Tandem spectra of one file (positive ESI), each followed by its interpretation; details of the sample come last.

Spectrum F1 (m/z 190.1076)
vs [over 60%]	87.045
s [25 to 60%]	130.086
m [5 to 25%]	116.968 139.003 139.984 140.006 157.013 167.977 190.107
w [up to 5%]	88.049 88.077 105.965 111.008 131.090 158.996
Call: Composition C8H16NO4+; not identified further. A better scan would help confirm this. Confidence 0.97. RT = 0.8 min.
Peaks:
  87.045 C4H7O2+
  130.086 C6H12NO2+ loss of C2H4O2
  190.107 C8H16NO4+ (precursor)

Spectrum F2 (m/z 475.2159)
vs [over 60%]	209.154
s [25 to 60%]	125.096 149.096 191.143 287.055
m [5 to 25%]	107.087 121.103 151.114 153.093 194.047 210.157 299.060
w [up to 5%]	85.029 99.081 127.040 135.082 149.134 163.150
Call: Likely formula C22H34O11 ([M+H]+, ion C22H35O11+). A better scan would help confirm this. Confidence 0.72. RT = 2.4 min.
Peaks:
  85.029 C4H5O2+
  99.081 C6H11O+
  125.096 C8H13O+
  135.082 C9H11O+
  149.096 C10H13O+
  149.134 C11H17+
  191.143 C13H19O+
  209.154 C13H21O2+
  299.060 C9H15O11+

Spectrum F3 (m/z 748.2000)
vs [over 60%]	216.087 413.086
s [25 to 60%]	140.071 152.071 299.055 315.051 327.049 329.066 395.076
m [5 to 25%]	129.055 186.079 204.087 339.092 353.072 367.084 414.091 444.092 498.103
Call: By mass alone: 140.071 C7H10NO2+. RT = 3.0 min

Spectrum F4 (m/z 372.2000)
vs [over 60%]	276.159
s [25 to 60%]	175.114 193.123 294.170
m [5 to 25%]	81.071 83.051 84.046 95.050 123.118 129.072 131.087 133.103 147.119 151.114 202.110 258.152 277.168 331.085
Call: Not annotated. RT = 3.2 min

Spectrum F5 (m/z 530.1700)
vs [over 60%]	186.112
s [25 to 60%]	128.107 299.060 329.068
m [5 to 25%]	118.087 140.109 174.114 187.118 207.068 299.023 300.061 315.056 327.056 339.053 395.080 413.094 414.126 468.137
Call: By mass alone: 174.114 C8H16NO3+, 128.107 C7H14NO+. RT = 3.5 min

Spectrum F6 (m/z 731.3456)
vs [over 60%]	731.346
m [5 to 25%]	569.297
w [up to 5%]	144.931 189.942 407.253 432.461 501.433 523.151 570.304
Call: Ion formula probably C34H52N4NaO12+. Confidence 0.51. RT = 3.7 min

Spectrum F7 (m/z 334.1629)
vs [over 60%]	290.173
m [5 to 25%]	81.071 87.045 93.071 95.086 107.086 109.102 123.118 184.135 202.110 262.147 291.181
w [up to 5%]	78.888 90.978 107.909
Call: Mass differences fit CO2 to 290.173. By mass alone: 123.118 C9H15+, 109.102 C8H13+, 107.086 C8H11+, 95.086 C7H11+. RT = 4.5 min

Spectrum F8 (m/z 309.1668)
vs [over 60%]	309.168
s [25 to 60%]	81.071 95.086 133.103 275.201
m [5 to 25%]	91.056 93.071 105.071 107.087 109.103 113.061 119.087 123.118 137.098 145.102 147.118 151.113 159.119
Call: Ion formula probably C15H26NaO5+. This spectrum alone may not be enough to confirm it. RT = 4.8 min

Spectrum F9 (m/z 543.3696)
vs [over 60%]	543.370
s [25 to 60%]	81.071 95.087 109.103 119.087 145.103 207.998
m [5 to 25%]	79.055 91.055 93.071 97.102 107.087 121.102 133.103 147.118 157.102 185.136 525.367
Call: By mass alone: 157.102 C12H13+, 147.118 C11H15+, 91.055 C7H7+. Possible markers: 91.055 (benzyl or tropylium). RT = 5.0 min

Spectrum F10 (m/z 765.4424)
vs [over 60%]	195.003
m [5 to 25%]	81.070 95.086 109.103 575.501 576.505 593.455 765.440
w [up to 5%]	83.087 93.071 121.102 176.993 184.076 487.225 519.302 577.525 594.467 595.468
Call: By mass alone: 95.086 C7H11+, 81.070 C6H9+. RT = 5.3 min

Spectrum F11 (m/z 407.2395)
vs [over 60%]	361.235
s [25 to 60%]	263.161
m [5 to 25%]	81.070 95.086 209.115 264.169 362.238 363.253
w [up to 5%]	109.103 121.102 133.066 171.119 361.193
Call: Ion formula probably C21H36NaO6+. Confidence 0.57. RT = 5.3 min.
Peaks:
  81.070 C6H9+
  95.086 C7H11+
  209.115 C10H18NaO3+
  263.161 C14H24NaO3+
  361.235 C20H34NaO4+ loss of CH2O2
  363.253 C20H36NaO4+ loss of CO2

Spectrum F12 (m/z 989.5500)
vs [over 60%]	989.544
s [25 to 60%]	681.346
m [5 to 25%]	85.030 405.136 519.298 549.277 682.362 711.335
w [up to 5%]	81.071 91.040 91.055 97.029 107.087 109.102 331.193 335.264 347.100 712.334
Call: By mass alone: 107.087 C8H11+, 97.029 C5H5O2+. RT = 5.6 min

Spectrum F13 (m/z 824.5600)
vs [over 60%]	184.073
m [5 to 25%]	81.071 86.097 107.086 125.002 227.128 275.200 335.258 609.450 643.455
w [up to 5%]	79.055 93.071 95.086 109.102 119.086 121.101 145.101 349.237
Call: By mass alone: 107.086 C8H11+, 86.097 C5H12N+, 81.071 C6H9+. RT = 5.7 min

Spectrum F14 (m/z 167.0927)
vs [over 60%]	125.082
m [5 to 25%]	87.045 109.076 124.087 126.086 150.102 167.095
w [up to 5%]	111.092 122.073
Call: Ion formula probably C7H11N4O+. This spectrum alone may not be enough to confirm it. Confidence 0.82. RT = 6.4 min.
Ranked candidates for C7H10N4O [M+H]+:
  CC(=O)Nc1nc(C)nc(C)n1 (in silico) 0.04
  CC(=O)Nc1nnc(C)c(C)n1 (in silico) 0.04
  N-[6-(methylamino)pyrimidin-4-yl]acetamide, CNc1cc(NC(C)=O)ncn1 0.03
  not listed 0.89
Peaks:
  109.076 C6H9N2+ loss of CH2N2O
  111.092 C6H11N2+ loss of CN2O
  124.087 C6H10N3+ loss of HNCO
  125.082 C5H9N4+ loss of C2H2O
  167.095 C7H11N4O+ (precursor)

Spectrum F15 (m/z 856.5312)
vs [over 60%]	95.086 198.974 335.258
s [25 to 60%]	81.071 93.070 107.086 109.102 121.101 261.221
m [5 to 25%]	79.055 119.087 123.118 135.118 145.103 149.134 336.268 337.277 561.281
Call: By mass alone: 121.101 C9H13+, 109.102 C8H13+, 107.086 C8H11+, 95.086 C7H11+, 93.070 C7H9+, 81.071 C6H9+. RT = 7.1 min

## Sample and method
Source: Zea mays
Instrument: Q-Exactive
This injection: health: healthy; method: Q-Exactive LC-MS/MS
Study: 3D-Maize I
MassIVE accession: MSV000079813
